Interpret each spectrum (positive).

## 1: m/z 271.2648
>40% at m/z 57.071 [C4H9+]	257.092	271.263 [C17H35O2+ precursor].
10-40% at m/z 69.071 [C5H9+]	71.087 [C5H11+]	83.086 [C6H11+]	85.102 [C6H13+]	97.102 [C7H13+]	103.076 [C5H11O2+]	117.092 [C6H13O2+]	211.087	229.098	235.169.
<10% at m/z 55.055 [C4H7+]	71.050 [C4H7O+]	81.071 [C6H9+]	89.060	95.086 [C7H11+]	97.065 [C6H9O+]	107.086 [C8H11+]	109.102 [C8H13+]	111.081 [C7H11O+]	121.101 [C9H13+]	123.081	125.096 [C8H13O+]	131.107 [C7H15O2+]	135.117 [C10H15+]	139.112 [C9H15O+]	151.076	217.159	253.179.
ID: Ion C17H35O2+, likely [M+H]+ of C17H34O2; structure open. Estimated probability 0.99. Retention time: 2162 s.

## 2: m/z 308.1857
>40% at m/z 290.172 [C15H25NNaO3+ loss of H2O]	308.184 [C15H27NNaO4+ precursor].
10-40% at m/z 220.170 [C14H22NO+ loss of CH5NaO3]	248.164	266.175.
<10% at m/z 53.949	59.995	91.072	109.991	188.785	199.828	220.906.
ID: Ion C15H27NNaO4+, likely [M+Na]+ of C15H27NO4; structure open. Another ion of the same compound would help confirm this. Estimated probability 0.81. Retention time: 2163 s.

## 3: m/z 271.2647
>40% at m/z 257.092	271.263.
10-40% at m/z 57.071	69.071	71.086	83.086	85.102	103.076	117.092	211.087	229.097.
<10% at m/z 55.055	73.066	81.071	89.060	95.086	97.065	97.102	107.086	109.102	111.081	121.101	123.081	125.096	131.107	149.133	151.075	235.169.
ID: Ion C17H35O2+, likely [M+H]+ of C17H34O2; structure open. Retention time: 2163 s.

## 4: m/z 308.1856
>40% at m/z 290.173 [C15H25NNaO3+ loss of H2O]	308.184 [C15H27NNaO4+ precursor].
10-40% at m/z 220.170 [C14H22NO+ loss of CH5NaO3]	220.907	248.164 [C15H22NO2+ loss of H5NaO2]	266.175 [C15H24NO3+ loss of H3NaO].
<10% at m/z 149.107	177.957	186.076 [C8H12NO4+].
ID: Ion C15H27NNaO4+, likely [M+Na]+ of C15H27NO4; structure open. Another ion of the same compound would help confirm this. Estimated probability 0.81. Retention time: 2164 s.

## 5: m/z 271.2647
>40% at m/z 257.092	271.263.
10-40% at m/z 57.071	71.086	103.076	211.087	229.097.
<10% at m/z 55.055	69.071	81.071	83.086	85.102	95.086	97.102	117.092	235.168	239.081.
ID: Ion C17H35O2+, likely [M+H]+ of C17H34O2; structure open. Some main peaks are unassigned, so the spectrum may be mixed. Retention time: 2165 s.

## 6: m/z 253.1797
>40% at m/z 253.177 [C13H26NaO3+ precursor].
10-40% at m/z 83.086 [C6H11+]	123.081 [C8H11O+]	151.075	235.169.
<10% at m/z 55.055 [C4H7+]	57.071 [C4H9+]	69.071 [C5H9+]	79.055 [C6H7+]	81.071 [C6H9+]	93.070 [C7H9+]	95.086 [C7H11+]	97.066 [C6H9O+]	105.071 [C8H9+]	107.086 [C8H11+]	111.081 [C7H11O+]	119.086 [C9H11+]	121.102 [C9H13+]	125.096 [C8H13O+]	129.825	131.086	133.065	133.101 [C10H13+]	135.081	137.096 [C9H13O+]	145.101	147.117 [C11H15+]	149.096	151.112 [C10H15O+]	161.096	175.148 [C13H19+ loss of H7NaO3]	179.106	189.164	199.148	217.159	235.189.
ID: Tentative composition C13H26NaO3+. Another ion of the same compound would help confirm this. Estimated probability 0.74. Retention time: 2167 s.

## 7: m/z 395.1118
>40% at m/z 69.035 [C4H5O+]	196.025 [C9H10NS2+].
10-40% at m/z 233.086 [C13H15NOS+•]	250.036 [C12H12NOS2+]	266.066.
<10% at m/z 162.022 [C5H8NO3S+]	234.095 [C13H16NOS+]	264.051 [C13H14NOS2+]	267.061 [C12H15N2OS2+].
ID: Ion C18H23N2O4S2+, likely [M+H]+ of C18H22N2O4S2; structure open. Estimated probability 0.85. Retention time: 2167 s.

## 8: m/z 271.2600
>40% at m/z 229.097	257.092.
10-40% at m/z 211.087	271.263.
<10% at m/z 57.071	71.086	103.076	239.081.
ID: By mass alone: 71.086 C5H11+, 57.071 C4H9+. Retention time: 2168 s.

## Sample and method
Organism: Streptomyces coelicolor
MS platform: Diones UltiMate 3000
Study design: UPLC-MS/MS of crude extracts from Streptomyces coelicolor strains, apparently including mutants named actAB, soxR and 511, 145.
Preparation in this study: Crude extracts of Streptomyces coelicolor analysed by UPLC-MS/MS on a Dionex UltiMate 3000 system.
Dataset: Streptomyces data August 2019
